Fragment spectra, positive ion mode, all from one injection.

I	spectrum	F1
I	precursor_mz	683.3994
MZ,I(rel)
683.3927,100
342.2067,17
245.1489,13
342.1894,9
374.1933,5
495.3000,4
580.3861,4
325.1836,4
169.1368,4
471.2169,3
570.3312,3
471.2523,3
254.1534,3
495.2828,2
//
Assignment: Not annotated. It comes off at 11.4 min.

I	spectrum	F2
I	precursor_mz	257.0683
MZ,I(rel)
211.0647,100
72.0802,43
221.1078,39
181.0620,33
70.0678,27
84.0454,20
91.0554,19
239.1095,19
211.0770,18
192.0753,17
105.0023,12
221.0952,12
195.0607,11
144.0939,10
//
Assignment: Tentative composition C11H14ClN2O3+. It comes off at 11.4 min.

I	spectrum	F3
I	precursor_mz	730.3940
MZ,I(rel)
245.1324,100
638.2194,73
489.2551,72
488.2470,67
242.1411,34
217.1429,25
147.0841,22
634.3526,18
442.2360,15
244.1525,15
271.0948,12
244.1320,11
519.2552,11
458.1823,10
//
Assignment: Not annotated. It comes off at 11.4 min.

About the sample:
Source given for the study: vinegar
Instrument: Agilent 5977B,  TripleTOF5600
Run details: material: commercial vinegar
Data set: Comprehensive Metabolomic Comparison of Five Cereal Vinegars Using Non-Targeted and Chemical Isotope Labeling LC-MS Analysis
